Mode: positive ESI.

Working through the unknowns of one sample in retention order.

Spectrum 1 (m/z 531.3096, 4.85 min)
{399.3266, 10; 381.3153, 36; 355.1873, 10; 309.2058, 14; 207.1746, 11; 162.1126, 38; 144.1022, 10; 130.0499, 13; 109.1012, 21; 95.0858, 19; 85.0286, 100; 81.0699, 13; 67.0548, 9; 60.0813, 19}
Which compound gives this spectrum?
Fragments with one fitting formula: 130.0499 C5H8NO3+, 109.1012 C8H13+, 95.0858 C7H11+, 85.0286 C4H5O2+, 81.0699 C6H9+, 67.0548 C5H7+, 60.0813 C3H10N+. Possible markers: 85.0286 (the acylcarnitine marker). No confident formula. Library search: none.

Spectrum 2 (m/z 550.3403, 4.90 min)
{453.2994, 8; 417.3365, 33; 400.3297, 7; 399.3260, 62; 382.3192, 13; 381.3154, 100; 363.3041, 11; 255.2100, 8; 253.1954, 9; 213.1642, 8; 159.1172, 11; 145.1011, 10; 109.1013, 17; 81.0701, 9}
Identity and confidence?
Likely formula C27H48O8S ([M+NH4]+, ion C27H52NO8S+).

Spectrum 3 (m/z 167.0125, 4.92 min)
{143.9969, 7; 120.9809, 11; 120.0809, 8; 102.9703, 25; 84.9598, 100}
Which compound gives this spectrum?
Reads as inorganic or metal-containing ion. Confidence 0.80.

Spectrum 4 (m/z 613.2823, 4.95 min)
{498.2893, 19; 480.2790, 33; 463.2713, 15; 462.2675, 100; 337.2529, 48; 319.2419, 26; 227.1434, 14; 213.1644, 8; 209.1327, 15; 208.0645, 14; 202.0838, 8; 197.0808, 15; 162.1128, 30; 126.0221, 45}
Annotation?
Tentatively 3-Sulfocholyltaurine, CC(CCC(=O)NCCS(=O)(=O)O)C1CCC2C3C(O)CC4CC(OS(=O)(=O)O)CCC4(C)C3CC(O)C12C or a related isomer (C26H45NO10S2, [M+NH4]+). Class: Steroids and steroid derivatives. Confidence 0.52.
Peaks:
498.2893 C23H48NO6S2+
462.2675 C22H40NO9+
227.1434 C16H19O+
213.1644 C16H21+
208.0645 C7H14NO4S+
197.0808 C10H13O4+
162.1128 C7H16NO3+
126.0221 C2H8NO3S+
Structure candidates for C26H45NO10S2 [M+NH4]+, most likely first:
28% 3-Sulfocholyltaurine, CC(CCC(=O)NCCS(=O)(=O)O)C1CCC2C3C(O)CC4CC(OS(=O)(=O)O)CCC4(C)C3CC(O)C12C
14% CC(CCC(=O)NCCS(=O)(=O)O)C1CCC2C3C(OS(=O)(=O)O)CC4CC(O)CCC4(C)C3CC(O)C12C
3% CC(CCC(=O)NCCS(=O)(=O)O)C1CCC2C3C(O)CC4CC(O)CCC4(C)C3CC(OS(=O)(=O)O)C12C (in silico)
55% none of these

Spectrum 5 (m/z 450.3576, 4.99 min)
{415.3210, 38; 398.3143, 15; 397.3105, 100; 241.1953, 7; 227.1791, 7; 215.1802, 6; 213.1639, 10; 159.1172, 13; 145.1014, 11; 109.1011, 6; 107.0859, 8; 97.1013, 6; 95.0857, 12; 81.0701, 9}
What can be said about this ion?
Likely formula C27H44O4 ([M+NH4]+, ion C27H48NO4+). Class: Steroids and steroid derivatives. Confidence 0.90.
Peaks:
415.3210 C27H43O3+ (H2O + NH3 lost)
397.3105 C27H41O2+ (2 H2O + NH3 lost)
241.1953 C18H25+
227.1791 C17H23+
215.1802 C16H23+
213.1639 C16H21+
159.1172 C12H15+
145.1014 C11H13+
109.1011 C8H13+
107.0859 C8H11+
97.1013 C7H13+
95.0857 C7H11+
81.0701 C6H9+
Structure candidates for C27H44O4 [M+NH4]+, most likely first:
17% 3beta,7alpha-Dihydroxy-5-cholestenoate, CC(CCCC(C)C1CCC2C3C(O)C=C4CC(O)CCC4(C)C3CCC12C)C(=O)O
3% CC(CCCC(C)C1CCC2C3=CCC4CC(O)CCC4(C)C3CC(O)C21C)C(=O)O (in silico)
80% none of these

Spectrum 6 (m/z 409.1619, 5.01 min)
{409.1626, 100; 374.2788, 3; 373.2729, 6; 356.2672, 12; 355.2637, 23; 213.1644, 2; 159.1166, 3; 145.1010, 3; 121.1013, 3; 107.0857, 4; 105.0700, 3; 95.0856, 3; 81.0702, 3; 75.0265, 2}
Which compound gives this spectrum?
Ion formula probably C22H26NaO6+.

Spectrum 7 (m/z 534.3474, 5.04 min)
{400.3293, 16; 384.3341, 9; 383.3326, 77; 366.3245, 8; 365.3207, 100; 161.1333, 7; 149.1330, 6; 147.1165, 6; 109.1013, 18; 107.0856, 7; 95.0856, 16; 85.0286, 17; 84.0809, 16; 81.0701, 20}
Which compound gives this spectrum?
Ion formula probably C27H52NO7S+. A better scan would help confirm this. Confidence 0.73.
Peaks:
383.3326 C24H47OS+
161.1333 C12H17+
149.1330 C11H17+
147.1165 C11H15+
109.1013 C8H13+
107.0856 C8H11+
95.0856 C7H11+
85.0286 C4H5O2+
81.0701 C6H9+

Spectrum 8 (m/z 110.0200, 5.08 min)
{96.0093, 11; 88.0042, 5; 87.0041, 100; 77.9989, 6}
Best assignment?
Reads as magnesium adduct ion (MgC2H4N3O+). A better scan would help confirm this. Confidence 0.90.

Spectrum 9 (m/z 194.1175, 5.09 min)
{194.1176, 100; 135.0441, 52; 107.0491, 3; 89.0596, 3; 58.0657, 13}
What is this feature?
Tentatively (4-carboxyphenyl)methyl-trimethylazanium, C[N+](C)(C)Cc1ccc(C(=O)O)cc1 (C11H16NO2, [M]+). Confidence 0.58.
Peaks:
194.1176 C11H16NO2+ (precursor)
135.0441 C8H7O2+ (C3H9N lost)
107.0491 C7H7O+ (C4H9NO lost)
58.0657 C3H8N+
Structure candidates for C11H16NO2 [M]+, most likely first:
58% (4-carboxyphenyl)methyl-trimethylazanium, C[N+](C)(C)Cc1ccc(C(=O)O)cc1
6% (3-carboxyphenyl)methyl-trimethylazanium, C[N+](C)(C)Cc1cccc(C(=O)O)c1
36% none of these

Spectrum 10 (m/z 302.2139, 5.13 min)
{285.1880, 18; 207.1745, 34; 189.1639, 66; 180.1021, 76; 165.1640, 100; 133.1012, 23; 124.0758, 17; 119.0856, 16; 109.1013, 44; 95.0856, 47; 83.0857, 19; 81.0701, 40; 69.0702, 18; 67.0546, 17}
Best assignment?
Ion formula probably C16H32NO2S+. A better scan would help confirm this. Confidence 0.52.
Peaks:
285.1880 C16H29O2S+ (NH3 lost)
207.1745 C14H23O+ (C2H9NOS lost)
189.1639 C14H21+
165.1640 C12H21+
133.1012 C10H13+
124.0758 C7H10NO+
119.0856 C9H11+
109.1013 C8H13+
95.0856 C7H11+
83.0857 C6H11+
81.0701 C6H9+
69.0702 C5H9+
67.0546 C5H7+

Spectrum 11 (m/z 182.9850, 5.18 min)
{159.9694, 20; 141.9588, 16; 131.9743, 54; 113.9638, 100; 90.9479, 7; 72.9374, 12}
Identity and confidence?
Reads as inorganic or metal-containing ion. Confidence 0.80.

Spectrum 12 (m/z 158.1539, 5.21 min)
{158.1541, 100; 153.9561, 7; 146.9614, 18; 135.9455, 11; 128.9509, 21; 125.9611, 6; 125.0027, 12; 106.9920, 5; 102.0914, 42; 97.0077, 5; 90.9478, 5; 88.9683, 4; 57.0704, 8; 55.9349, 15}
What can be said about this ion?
Likely formula C9H19NO ([M+H]+, ion C9H20NO+).

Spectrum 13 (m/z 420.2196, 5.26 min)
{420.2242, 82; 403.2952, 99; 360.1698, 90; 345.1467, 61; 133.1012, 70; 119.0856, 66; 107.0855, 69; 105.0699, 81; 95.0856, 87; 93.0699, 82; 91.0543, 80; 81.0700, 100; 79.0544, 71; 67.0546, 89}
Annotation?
Fragments with one fitting formula: 133.1012 C10H13+, 119.0856 C9H11+, 107.0855 C8H11+, 105.0699 C8H9+, 95.0856 C7H11+, 93.0699 C7H9+, 91.0543 C7H7+, 81.0700 C6H9+, 79.0544 C6H7+, 67.0546 C5H7+. Possible markers: 91.0543 (benzyl or tropylium). No confident formula. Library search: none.

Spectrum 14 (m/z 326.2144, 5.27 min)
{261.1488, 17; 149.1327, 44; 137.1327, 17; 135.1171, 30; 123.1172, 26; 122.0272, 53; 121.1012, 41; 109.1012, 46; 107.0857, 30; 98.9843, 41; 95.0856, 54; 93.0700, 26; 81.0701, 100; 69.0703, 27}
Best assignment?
Tentatively S-farnesylcysteine, CC(C)=CCCC(C)=CCCC(C)=CCSCC(N)C(=O)O (C18H31NO2S, [M+H]+). Class: Prenol lipids. Confidence 0.70.
Peaks:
149.1327 C11H17+
137.1327 C10H17+
135.1171 C10H15+
123.1172 C9H15+
122.0272 C3H8NO2S+
121.1012 C9H13+
109.1012 C8H13+
107.0857 C8H11+
95.0856 C7H11+
93.0700 C7H9+
81.0701 C6H9+
69.0703 C5H9+
Structure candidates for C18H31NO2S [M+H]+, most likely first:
70% S-farnesylcysteine, CC(C)=CCCC(C)=CCCC(C)=CCSCC(N)C(=O)O
8% CC(C)=CCCC(C)=CCCC(C)=CCNC(CS)C(=O)O
22% none of these

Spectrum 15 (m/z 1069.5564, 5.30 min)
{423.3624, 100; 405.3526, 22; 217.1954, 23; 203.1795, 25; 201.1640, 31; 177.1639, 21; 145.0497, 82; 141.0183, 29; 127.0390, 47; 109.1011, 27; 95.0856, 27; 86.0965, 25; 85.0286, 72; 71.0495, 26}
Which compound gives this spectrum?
Fragments with one fitting formula: 109.1011 C8H13+, 95.0856 C7H11+, 86.0965 C5H12N+, 85.0286 C4H5O2+, 71.0495 C4H7O+. Possible markers: 86.0965 (leucine or isoleucine immonium). No confident formula. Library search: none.

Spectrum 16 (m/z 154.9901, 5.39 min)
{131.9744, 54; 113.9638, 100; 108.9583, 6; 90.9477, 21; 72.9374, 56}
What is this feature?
Reads as inorganic or metal-containing ion. Confidence 0.80.

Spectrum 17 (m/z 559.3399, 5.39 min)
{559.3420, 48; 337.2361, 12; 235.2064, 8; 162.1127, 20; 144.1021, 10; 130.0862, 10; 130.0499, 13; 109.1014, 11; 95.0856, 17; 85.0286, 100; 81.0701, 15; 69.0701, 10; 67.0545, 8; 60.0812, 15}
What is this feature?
Fragments with one fitting formula: 130.0499 C5H8NO3+, 109.1014 C8H13+, 95.0856 C7H11+, 85.0286 C4H5O2+, 81.0701 C6H9+, 69.0701 C5H9+, 67.0545 C5H7+, 60.0812 C3H10N+. Possible markers: 85.0286 (the acylcarnitine marker). Tentative formulas, best first: C31H47N2O7+, score 0.11. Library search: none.

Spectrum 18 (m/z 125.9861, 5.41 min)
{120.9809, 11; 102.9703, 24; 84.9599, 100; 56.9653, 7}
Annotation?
Reads as calcium adduct ion (CaC3H4NO2+). Confidence 0.65.

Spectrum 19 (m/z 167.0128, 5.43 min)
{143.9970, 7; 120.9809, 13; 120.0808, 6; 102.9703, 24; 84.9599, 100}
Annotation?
Reads as inorganic or metal-containing ion. Confidence 0.80.

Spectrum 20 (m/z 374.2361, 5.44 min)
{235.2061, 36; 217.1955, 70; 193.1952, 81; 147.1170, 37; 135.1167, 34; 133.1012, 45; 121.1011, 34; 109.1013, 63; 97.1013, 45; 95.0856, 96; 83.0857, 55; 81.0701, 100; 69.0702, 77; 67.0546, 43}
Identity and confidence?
Likely formula C19H35NO4S ([M+H]+, ion C19H36NO4S+). Confidence 0.82.
Peaks:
235.2061 C16H27O+
217.1955 C16H25+
193.1952 C14H25+
147.1170 C11H15+
135.1167 C10H15+
133.1012 C10H13+
121.1011 C9H13+
109.1013 C8H13+
97.1013 C7H13+
95.0856 C7H11+
83.0857 C6H11+
81.0701 C6H9+
69.0702 C5H9+
67.0546 C5H7+
Structure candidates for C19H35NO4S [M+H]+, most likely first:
10% CCCCCCC=CCCCCCC(CC(=O)O)SCC(N)C(=O)O (in silico)
90% none of these

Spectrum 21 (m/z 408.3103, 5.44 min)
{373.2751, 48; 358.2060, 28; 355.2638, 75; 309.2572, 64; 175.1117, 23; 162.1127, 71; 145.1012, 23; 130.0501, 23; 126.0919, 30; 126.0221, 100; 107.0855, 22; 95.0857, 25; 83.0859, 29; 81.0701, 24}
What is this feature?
Ion formula C24H42NO4+; adduct and structure open. Class: Steroids and steroid derivatives. Confidence 1.00.
Peaks:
373.2751 C24H37O3+ (H2O + NH3 lost)
355.2638 C24H35O2+ (2 H2O + NH3 lost)
309.2572 C23H33+ (CH9NO4 lost)
175.1117 C12H15O+
162.1127 C7H16NO3+
145.1012 C11H13+
107.0855 C8H11+
95.0857 C7H11+
83.0859 C6H11+
81.0701 C6H9+

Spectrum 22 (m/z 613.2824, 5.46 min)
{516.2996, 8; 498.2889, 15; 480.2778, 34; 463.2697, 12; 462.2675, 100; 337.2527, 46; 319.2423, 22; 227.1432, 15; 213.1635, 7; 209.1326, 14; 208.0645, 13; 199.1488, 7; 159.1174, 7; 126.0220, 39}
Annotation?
Tentatively 3-Sulfocholyltaurine, CC(CCC(=O)NCCS(=O)(=O)O)C1CCC2C3C(O)CC4CC(OS(=O)(=O)O)CCC4(C)C3CC(O)C12C or a related isomer (C26H45NO10S2, [M+NH4]+). Class: Steroids and steroid derivatives. Confidence 0.52.
Peaks:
516.2996 C26H46NO7S+ (H3NO3S lost)
498.2889 C23H48NO6S2+
480.2778 C22H42NO10+
462.2675 C22H40NO9+
227.1432 C16H19O+
213.1635 C16H21+
208.0645 C7H14NO4S+
199.1488 C15H19+
159.1174 C12H15+
126.0220 C2H8NO3S+
Structure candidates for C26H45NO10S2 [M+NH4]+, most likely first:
28% 3-Sulfocholyltaurine, CC(CCC(=O)NCCS(=O)(=O)O)C1CCC2C3C(O)CC4CC(OS(=O)(=O)O)CCC4(C)C3CC(O)C12C
14% CC(CCC(=O)NCCS(=O)(=O)O)C1CCC2C3C(OS(=O)(=O)O)CC4CC(O)CCC4(C)C3CC(O)C12C
3% CC(CCC(=O)NCCS(=O)(=O)O)C1CCC2C3C(O)CC4CC(O)CCC4(C)C3CC(OS(=O)(=O)O)C12C (in silico)
55% none of these

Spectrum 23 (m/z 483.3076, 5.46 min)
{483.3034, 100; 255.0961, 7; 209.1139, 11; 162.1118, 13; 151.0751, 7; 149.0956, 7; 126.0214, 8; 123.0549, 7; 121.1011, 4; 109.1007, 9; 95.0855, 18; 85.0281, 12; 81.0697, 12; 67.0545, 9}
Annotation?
Fragments with one fitting formula: 121.1011 C9H13+, 109.1007 C8H13+, 95.0855 C7H11+, 85.0281 C4H5O2+, 81.0697 C6H9+, 67.0545 C5H7+. Tentative formulas, best first: C25H43N2O7+, score 0.14. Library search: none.

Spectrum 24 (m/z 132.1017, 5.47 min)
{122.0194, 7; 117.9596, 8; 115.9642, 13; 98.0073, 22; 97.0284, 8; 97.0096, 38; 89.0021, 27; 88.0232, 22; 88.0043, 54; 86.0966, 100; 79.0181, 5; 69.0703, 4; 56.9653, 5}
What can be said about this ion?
Tentatively Leucine, CC(C)CC(N)C(=O)O or a related isomer (C6H13NO2, [M+H]+). Some main peaks are unassigned, so the spectrum may be mixed.

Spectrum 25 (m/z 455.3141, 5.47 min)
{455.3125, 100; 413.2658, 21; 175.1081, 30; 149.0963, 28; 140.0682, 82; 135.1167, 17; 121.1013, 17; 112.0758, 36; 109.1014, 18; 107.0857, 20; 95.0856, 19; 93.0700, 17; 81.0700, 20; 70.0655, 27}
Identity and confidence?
Losses from the precursor: C3H6 to 413.2658. Fragments with one fitting formula: 135.1167 C10H15+, 121.1013 C9H13+, 109.1014 C8H13+, 107.0857 C8H11+, 95.0856 C7H11+, 93.0700 C7H9+, 81.0700 C6H9+, 70.0655 C4H8N+. Possible markers: 70.0655 (proline immonium). No confident formula. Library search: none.

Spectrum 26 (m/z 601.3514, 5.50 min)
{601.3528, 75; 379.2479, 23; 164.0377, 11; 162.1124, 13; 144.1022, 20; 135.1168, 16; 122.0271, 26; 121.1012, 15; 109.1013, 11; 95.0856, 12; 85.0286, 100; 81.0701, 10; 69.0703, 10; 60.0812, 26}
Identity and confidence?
Fragments with one fitting formula: 135.1168 C10H15+, 121.1012 C9H13+, 109.1013 C8H13+, 95.0856 C7H11+, 85.0286 C4H5O2+, 81.0701 C6H9+, 69.0703 C5H9+, 60.0812 C3H10N+. Possible markers: 85.0286 (the acylcarnitine marker). No confident formula. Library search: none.

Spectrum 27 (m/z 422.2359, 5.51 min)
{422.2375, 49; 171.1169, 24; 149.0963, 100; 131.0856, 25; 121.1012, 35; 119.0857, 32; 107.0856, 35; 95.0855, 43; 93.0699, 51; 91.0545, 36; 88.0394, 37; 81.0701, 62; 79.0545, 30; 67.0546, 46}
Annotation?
Likely formula C23H35NO4S ([M+H]+, ion C23H36NO4S+). Confidence 0.73.
Peaks:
422.2375 C23H36NO4S+ (precursor)
171.1169 C13H15+
149.0963 C10H13O+
131.0856 C10H11+
121.1012 C9H13+
119.0857 C9H11+
107.0856 C8H11+
95.0855 C7H11+
93.0699 C7H9+
91.0545 C7H7+
88.0394 C3H6NO2+
81.0701 C6H9+
79.0545 C6H7+
67.0546 C5H7+
Structure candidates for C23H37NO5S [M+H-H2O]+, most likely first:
10% LTE4, CCCCCC=CCC=CC=CC=CC(SCC(N)C(=O)O)C(O)CCCC(=O)O
90% none of these

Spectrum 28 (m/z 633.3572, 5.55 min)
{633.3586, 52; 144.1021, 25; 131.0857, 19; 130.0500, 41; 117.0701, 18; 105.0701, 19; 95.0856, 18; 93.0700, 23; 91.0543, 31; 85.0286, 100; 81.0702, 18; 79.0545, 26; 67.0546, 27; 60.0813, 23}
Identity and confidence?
Fragments with one fitting formula: 131.0857 C10H11+, 130.0500 C5H8NO3+, 117.0701 C9H9+, 105.0701 C8H9+, 95.0856 C7H11+, 93.0700 C7H9+, 91.0543 C7H7+, 85.0286 C4H5O2+, 81.0702 C6H9+, 79.0545 C6H7+, 67.0546 C5H7+, 60.0813 C3H10N+. Possible markers: 91.0543 (benzyl or tropylium), 85.0286 (the acylcarnitine marker). No confident formula. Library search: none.

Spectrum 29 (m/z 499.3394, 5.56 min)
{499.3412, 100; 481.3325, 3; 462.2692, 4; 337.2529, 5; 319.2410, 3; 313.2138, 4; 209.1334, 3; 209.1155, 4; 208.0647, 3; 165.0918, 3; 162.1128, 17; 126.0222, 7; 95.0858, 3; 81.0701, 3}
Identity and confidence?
Likely formula C29H48O5 ([M+Na]+, ion C29H48NaO5+).
